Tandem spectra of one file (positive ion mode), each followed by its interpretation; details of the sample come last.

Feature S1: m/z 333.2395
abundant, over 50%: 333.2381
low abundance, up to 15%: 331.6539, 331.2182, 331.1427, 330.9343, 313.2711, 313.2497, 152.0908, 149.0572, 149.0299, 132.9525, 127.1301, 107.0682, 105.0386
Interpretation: Tentative composition C21H33O3+. This scan alone may not settle the call. tR 435 s.

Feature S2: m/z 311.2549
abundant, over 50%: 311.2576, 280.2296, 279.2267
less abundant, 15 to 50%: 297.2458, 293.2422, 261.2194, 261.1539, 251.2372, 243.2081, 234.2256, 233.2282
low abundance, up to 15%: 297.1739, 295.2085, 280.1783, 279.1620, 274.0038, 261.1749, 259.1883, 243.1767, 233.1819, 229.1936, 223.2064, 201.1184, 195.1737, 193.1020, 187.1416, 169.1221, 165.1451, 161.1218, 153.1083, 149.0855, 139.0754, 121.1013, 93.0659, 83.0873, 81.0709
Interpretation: Composition C19H35O3+; not identified further. This scan alone may not settle the call. tR 439 s.

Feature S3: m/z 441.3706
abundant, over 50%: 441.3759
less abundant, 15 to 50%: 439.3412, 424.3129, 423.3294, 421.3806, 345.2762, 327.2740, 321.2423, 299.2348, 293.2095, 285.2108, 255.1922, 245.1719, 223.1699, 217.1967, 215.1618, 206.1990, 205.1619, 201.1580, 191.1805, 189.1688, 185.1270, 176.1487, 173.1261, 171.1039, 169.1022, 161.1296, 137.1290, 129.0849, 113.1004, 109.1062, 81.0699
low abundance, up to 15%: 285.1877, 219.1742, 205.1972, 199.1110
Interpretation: Tentative composition C30H49O2+. This scan alone may not settle the call. Much of the strong signal is not assigned to this ion. tR 449 s.

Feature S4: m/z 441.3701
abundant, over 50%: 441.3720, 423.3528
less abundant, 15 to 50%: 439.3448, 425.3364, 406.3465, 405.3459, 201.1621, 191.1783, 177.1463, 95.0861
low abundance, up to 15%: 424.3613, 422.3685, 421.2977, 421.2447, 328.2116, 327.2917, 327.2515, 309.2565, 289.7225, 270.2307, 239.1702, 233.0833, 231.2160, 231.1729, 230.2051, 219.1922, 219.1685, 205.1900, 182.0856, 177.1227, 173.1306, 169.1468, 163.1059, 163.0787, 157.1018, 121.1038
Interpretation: Composition C30H49O2+; not identified further. This scan alone may not settle the call. Much of the strong signal is not assigned to this ion. tR 451 s.

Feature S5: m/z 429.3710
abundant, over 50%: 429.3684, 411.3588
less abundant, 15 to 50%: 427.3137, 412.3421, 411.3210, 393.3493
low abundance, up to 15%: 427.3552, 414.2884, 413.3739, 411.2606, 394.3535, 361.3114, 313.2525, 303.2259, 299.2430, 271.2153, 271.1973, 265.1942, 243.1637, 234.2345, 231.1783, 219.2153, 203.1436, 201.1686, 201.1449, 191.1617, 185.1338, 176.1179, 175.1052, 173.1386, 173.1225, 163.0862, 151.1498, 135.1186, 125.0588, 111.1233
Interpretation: Tentative composition C29H49O2+. tR 452 s.

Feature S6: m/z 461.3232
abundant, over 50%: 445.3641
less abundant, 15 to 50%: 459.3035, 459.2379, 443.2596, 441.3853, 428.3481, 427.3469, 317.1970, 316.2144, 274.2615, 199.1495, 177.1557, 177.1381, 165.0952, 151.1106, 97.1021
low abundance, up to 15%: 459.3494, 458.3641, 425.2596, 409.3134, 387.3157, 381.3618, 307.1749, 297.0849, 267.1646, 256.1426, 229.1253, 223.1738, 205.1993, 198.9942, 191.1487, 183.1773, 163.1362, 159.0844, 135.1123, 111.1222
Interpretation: Small ions: 97.1021 C7H13+. No confident formula. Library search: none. tR 454 s.

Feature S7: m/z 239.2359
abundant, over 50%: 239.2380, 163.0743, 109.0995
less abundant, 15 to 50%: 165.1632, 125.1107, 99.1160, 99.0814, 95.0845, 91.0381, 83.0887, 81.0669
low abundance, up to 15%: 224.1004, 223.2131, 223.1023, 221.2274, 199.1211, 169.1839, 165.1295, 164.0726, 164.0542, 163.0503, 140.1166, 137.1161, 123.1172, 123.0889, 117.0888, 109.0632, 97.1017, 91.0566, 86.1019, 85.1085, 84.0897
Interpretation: Tentative composition C16H31O+. Much of the strong signal is not assigned to this ion. tR 457 s.

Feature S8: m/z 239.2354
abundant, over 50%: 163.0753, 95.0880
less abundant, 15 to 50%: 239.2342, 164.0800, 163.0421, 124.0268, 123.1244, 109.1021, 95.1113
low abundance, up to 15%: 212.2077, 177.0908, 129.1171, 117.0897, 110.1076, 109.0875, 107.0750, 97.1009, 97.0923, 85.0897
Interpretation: Tentative composition C16H31O+. Much of the strong signal is not assigned to this ion. tR 458 s.

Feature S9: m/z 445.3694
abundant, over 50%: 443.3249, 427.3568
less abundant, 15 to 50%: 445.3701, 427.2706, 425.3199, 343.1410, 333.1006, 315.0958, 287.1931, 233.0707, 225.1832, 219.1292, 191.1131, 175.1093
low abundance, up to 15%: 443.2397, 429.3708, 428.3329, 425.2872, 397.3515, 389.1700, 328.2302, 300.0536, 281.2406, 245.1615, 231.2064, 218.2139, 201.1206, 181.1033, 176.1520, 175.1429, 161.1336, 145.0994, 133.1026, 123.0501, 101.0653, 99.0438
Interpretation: Tentative composition C29H49O3+. This scan alone may not settle the call. tR 463 s.

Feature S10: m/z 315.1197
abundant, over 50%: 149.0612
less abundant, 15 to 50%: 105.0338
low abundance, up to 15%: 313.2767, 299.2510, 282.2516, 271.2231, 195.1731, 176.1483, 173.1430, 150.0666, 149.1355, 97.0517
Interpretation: [M+H]+ of C18H18O5, probably Diethylene glycol dibenzoate, O=C(OCCOCCOC(=O)c1ccccc1)c1ccccc1. This scan alone may not settle the call. Estimated probability 0.86. tR 464 s.
Peak assignments: 105.0338: C7H5O+ benzoyl; 149.0612: C9H9O2+ (*CCOC(=O)c1ccccc1)
Candidates for C18H18O5 [M+H]+, with the chance of each: Diethylene glycol dibenzoate, O=C(OCCOCCOC(=O)c1ccccc1)c1ccccc1 0.86; not listed 0.14

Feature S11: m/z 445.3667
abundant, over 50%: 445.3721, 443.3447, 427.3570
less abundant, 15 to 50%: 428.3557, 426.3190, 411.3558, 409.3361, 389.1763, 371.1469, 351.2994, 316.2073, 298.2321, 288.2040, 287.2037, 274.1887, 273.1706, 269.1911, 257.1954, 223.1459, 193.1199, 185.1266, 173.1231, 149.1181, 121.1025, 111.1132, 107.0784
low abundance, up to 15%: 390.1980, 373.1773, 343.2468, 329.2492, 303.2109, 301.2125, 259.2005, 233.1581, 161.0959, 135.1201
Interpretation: Tentative composition C29H49O3+. This scan alone may not settle the call. Much of the strong signal is not assigned to this ion. tR 466 s.

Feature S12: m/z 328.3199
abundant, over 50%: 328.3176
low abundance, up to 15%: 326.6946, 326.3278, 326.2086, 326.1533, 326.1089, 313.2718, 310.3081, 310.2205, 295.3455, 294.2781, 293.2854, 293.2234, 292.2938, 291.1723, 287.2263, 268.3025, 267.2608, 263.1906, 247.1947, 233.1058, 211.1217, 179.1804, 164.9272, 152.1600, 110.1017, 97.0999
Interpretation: Composition C20H42NO2+; not identified further. tR 469 s.

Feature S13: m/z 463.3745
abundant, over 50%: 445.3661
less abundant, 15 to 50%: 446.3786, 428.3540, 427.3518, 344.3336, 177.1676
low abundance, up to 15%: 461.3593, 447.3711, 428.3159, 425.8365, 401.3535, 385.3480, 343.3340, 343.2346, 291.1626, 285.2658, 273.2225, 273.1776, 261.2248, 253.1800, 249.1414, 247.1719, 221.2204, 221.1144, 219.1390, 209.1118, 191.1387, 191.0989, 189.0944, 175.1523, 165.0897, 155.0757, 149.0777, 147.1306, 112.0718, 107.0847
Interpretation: Tentative composition C29H51O4+. Estimated probability 0.58. tR 469 s.
Peak assignments: 107.0847: C8H11+; 165.0897: C10H13O2+; 219.1390: C14H19O2+; 247.1719: C16H23O2+; 253.1800: C15H25O3+; 273.2225: C19H29O+; 343.3340: C25H43+; 385.3480: C27H45O+ loss of C2H6O3; 427.3518: C29H47O2+ loss of 2 H2O; 445.3661: C29H49O3+ loss of H2O

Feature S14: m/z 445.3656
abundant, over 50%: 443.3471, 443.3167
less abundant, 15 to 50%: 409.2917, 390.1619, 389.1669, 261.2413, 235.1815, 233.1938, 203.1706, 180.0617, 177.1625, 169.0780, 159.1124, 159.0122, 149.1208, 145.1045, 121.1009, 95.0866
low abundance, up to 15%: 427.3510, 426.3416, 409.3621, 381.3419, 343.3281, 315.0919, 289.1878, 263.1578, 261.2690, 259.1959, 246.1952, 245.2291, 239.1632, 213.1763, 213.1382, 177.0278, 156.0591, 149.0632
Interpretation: Tentative composition C29H49O3+. Much of the strong signal is not assigned to this ion. tR 470 s.

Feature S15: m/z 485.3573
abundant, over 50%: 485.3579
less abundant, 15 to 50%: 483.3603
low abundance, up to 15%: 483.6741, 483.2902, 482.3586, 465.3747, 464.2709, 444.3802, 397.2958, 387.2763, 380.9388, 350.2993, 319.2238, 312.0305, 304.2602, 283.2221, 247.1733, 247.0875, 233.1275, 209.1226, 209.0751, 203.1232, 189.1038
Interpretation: Tentative composition C31H49O4+. This scan alone may not settle the call. tR 471 s.

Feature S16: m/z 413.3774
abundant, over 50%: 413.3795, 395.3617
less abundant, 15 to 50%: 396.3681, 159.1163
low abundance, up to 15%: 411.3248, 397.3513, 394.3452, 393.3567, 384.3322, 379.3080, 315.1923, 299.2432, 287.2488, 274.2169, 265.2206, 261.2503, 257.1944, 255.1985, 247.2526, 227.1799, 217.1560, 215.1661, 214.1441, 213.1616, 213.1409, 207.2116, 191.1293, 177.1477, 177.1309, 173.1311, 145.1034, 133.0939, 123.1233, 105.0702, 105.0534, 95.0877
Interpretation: Composition C29H49O+; not identified further. This scan alone may not settle the call. tR 474 s.

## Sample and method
Source given for the study: environmental samples
Instrument: maXis
This injection: treatment: cadaver decomposition; setting: temperate forest facility; material: soil swab near human cadaver; method: reverse phase C18, positive ESI, maXis II
Dataset: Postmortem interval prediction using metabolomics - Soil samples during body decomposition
